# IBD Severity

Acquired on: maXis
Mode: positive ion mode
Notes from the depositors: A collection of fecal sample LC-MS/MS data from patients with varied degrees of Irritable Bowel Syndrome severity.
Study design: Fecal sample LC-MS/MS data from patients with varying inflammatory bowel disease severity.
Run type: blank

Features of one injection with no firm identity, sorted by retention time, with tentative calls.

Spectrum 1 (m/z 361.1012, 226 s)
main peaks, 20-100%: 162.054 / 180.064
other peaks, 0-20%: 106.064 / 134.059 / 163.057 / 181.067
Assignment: C17H17N2O7+; most likely C17H16N2O7 as [M+H]+. No structure assigned.
Peak assignments: 106.064 C7H8N+; 134.059 C8H8NO+; 162.054 C9H8NO2+; 180.064 C9H10NO3+

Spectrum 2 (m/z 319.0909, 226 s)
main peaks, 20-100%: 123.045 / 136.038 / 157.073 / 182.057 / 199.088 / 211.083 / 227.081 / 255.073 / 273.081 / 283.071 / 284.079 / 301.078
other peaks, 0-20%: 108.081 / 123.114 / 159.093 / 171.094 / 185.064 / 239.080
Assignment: C15H15N2O6+; most likely C15H14N2O6 as [M+H]+. No structure assigned.
Peak assignments: 108.081 C7H10N+; 136.038 C7H6NO2+; 227.081 C13H11N2O2+; 239.080 C14H11N2O2+; 255.073 C14H11N2O3+; 283.071 C15H11N2O4+; 301.078 C15H13N2O5+

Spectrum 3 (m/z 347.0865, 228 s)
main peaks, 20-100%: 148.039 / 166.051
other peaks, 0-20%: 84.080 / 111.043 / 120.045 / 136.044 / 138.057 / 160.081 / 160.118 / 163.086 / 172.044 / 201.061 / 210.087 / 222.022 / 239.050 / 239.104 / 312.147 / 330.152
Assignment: Low-mass fragments fit 84.080 C5H10N+.

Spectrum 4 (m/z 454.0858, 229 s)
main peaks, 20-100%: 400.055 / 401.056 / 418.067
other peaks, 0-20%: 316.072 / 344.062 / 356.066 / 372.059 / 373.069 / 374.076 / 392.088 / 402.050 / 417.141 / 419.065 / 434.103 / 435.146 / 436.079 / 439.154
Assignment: Neutral losses: 2 H2O to 418.067, 3 H2O to 400.055.

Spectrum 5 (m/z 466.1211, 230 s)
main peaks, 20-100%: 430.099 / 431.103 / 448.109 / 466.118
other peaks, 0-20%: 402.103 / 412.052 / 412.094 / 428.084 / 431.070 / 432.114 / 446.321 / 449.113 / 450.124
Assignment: Neutral losses: H2O to 448.109, 2 H2O to 430.099. Candidate ion formulas, none certain: C24H18F2N3O5+ (87% of fragment height); C16H25N3O11P+ (87% of fragment height).

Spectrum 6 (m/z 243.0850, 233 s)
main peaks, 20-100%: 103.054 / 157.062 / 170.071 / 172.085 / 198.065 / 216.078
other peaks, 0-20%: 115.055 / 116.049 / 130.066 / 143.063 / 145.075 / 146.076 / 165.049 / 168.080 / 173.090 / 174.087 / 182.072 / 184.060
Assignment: [M+H]+ of C12H10N4O2, probably lumichrome, Cc1cc2nc3[nH]c(=O)[nH]c(=O)c3nc2cc1C. Likely class: Pteridines and derivatives.
Ranked candidates for C12H10N4O2 [M+H]+: 88% lumichrome, Cc1cc2nc3[nH]c(=O)[nH]c(=O)c3nc2cc1C; 12% none of these
Peak assignments: 103.054 C8H7+; 115.055 C9H7+; 116.049 C8H6N+; 145.075 C9H9N2+; 170.071 C10H8N3+; 172.085 C10H10N3+; 182.072 C11H8N3+; 198.065 C11H8N3O+

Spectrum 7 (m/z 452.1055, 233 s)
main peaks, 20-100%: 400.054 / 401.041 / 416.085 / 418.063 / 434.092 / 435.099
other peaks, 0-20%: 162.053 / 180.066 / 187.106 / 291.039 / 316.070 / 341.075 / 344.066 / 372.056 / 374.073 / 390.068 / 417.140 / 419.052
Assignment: Neutral losses: 2 H2O to 416.085. Candidate ion formulas, none certain: C15H23N3O11P+ (84% of fragment height).

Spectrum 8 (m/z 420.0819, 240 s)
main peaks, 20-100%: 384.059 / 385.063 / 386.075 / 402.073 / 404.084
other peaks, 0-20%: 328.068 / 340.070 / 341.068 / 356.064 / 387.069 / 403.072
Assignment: C21H14N3O7+; most likely C21H13N3O7 as [M+H]+. No structure assigned.
Peak assignments: 402.073 C21H12N3O6+

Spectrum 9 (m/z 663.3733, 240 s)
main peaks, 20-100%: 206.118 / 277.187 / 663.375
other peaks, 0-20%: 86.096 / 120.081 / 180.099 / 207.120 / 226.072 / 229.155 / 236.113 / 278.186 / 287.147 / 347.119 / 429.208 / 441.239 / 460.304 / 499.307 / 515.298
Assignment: Low-mass fragments fit 86.096 C5H12N+.

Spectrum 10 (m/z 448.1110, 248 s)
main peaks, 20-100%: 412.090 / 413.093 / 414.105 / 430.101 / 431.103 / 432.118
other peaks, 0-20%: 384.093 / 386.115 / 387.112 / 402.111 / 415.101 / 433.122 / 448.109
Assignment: Neutral losses: H2O to 430.101, 2 H2O to 412.090, CH2O2 + H2O to 384.093. Candidate ion formulas, none certain: C20H19FN3O8+ (85% of fragment height).

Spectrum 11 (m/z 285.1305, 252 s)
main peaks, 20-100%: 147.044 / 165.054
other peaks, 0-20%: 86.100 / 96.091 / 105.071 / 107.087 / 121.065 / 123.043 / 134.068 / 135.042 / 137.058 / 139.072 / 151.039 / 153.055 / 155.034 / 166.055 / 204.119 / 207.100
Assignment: Ion formula probably C14H21O6+.
Peak assignments: 121.065 C8H9O+; 123.043 C7H7O2+; 135.042 C8H7O2+; 137.058 C8H9O2+; 147.044 C9H7O2+; 151.039 C8H7O3+; 153.055 C8H9O3+; 155.034 C7H7O4+; 165.054 C9H9O3+; 207.100 C12H15O3+

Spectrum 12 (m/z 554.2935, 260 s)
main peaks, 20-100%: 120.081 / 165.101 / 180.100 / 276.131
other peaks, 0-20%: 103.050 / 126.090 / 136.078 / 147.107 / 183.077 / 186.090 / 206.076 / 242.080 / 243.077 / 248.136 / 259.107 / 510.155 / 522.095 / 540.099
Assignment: C29H40N5O6+; most likely C29H39N5O6 as [M+H]+. No structure assigned. This scan alone may not settle the call.
Ranked candidates for C29H39N5O6 [M+H]+: 10% CC(C)CC(NC(=O)C(CCC(N)=O)NC(=O)C(N)Cc1ccccc1)C(=O)NC(Cc1ccccc1)C(=O)O (in silico); 5% CCC(C)C(NC(=O)C(CCC(N)=O)NC(=O)C(N)Cc1ccccc1)C(=O)NC(Cc1ccccc1)C(=O)O (in silico); 85% none of these
Peak assignments: 103.050 C3H7N2O2+; 120.081 C8H10N+; 165.101 C9H13N2O+; 183.077 C8H11N2O3+; 186.090 C12H12NO+; 206.076 C6H12N3O5+; 242.080 C14H12NO3+; 259.107 C14H15N2O3+

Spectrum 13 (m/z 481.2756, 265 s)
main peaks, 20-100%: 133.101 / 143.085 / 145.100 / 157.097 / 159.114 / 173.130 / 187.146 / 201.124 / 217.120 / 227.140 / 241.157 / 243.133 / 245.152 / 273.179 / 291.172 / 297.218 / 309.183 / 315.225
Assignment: Ion formula probably C26H41O8+. Another ion of the same compound would help confirm this.
Peak assignments: 133.101 C10H13+; 143.085 C11H11+; 145.100 C11H13+; 173.130 C13H17+; 187.146 C14H19+; 217.120 C14H17O2+; 227.140 C16H19O+; 241.157 C17H21O+; 245.152 C16H21O2+; 297.218 C21H29O+

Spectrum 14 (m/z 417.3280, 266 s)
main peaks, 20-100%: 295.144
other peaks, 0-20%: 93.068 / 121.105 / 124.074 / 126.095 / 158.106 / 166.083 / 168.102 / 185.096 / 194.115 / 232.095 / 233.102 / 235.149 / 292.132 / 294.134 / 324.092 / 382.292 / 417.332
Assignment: Not annotated.

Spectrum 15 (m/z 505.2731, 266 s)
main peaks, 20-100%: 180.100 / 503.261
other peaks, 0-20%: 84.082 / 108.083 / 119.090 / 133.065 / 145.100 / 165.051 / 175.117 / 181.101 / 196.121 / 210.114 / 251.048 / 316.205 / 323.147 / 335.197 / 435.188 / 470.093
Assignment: Low-mass fragments fit 145.100 C11H13+, 84.082 C5H10N+.

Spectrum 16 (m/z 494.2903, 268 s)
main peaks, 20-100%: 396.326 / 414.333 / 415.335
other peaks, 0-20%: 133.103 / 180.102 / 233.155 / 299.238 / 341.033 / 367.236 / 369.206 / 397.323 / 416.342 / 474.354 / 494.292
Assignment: C27H44NO5S+; most likely C27H43NO5S as [M+H]+. No structure assigned.
Peak assignments: 133.103 C7H17S+; 180.102 C10H14NO2+; 233.155 C12H25O2S+; 369.206 C20H33O4S+; 396.326 C27H42NO+; 414.333 C27H44NO2+; 494.292 C27H44NO5S+ (precursor)

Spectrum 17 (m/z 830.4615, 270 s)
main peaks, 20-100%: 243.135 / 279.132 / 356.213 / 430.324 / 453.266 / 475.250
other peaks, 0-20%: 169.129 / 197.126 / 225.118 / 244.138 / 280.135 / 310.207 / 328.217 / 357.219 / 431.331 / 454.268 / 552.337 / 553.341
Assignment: Ion formula probably C41H64N7O11+.
Peak assignments: 197.126 C10H17N2O2+; 225.118 C6H17N4O5+; 310.207 C11H28N5O5+; 328.217 C11H30N5O6+

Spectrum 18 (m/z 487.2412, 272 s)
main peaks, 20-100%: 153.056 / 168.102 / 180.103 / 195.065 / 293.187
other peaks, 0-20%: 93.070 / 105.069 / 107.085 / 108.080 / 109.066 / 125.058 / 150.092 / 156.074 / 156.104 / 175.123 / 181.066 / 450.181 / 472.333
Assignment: Low-mass fragments fit 150.092 C9H12NO+, 107.085 C8H11+, 93.070 C7H9+.

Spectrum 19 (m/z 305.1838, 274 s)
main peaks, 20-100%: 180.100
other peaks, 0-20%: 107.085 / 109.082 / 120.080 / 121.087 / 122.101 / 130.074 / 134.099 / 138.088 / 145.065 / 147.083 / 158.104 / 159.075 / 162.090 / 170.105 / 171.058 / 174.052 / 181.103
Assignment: Low-mass fragments fit 107.085 C8H11+. Candidate ion formulas, none certain: C17H25N2O3+ (59% of fragment height).

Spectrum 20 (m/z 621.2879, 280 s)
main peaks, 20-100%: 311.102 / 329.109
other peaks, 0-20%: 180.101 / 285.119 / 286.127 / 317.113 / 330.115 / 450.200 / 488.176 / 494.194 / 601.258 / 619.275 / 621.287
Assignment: Candidate ion formulas, none certain: C33H41N4O8+ (100% of fragment height).

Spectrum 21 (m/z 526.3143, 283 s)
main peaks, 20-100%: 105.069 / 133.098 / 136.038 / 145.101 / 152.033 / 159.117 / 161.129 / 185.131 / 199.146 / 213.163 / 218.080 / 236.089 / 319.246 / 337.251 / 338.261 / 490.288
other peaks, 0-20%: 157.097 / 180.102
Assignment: Ion formula probably C28H48NO6S+.
Peak assignments: 105.069 C8H9+; 136.038 C7H6NO2+; 145.101 C11H13+; 152.033 C7H6NO3+; 159.117 C12H15+; 180.102 C10H14NO2+; 185.131 C14H17+; 199.146 C15H19+; 213.163 C16H21+; 218.080 C12H12NO3+; 236.089 C12H14NO4+

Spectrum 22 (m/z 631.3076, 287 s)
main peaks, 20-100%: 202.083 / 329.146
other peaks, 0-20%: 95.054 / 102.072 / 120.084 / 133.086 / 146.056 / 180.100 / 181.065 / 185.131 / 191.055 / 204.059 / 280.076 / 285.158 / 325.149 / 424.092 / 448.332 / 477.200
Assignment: Ion formula probably C33H44N4NaO7+. Another ion of the same compound would help confirm this.
Peak assignments: 181.065 C13H9O+; 202.083 C10H13NNaO2+; 448.332 C29H42N3O+

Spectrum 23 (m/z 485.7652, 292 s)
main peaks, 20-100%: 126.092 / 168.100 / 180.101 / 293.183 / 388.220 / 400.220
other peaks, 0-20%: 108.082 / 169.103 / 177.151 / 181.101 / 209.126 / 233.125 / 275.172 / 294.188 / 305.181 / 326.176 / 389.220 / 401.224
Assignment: Low-mass fragments fit 126.092 C7H12NO+, 108.082 C7H10N+.

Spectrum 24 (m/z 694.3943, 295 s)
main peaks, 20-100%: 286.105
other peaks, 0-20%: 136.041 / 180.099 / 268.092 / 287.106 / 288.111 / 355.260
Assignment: Candidate ion formulas, none certain: C37H60NO9S+ (96% of fragment height).

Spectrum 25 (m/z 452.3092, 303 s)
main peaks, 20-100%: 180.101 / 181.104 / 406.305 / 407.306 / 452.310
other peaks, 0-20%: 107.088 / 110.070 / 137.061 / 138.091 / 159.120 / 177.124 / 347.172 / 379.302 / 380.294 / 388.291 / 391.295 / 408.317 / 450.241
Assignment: Neutral losses: CO2 to 408.317, CH2O2 to 406.305, CH2O2 + H2O to 388.291.
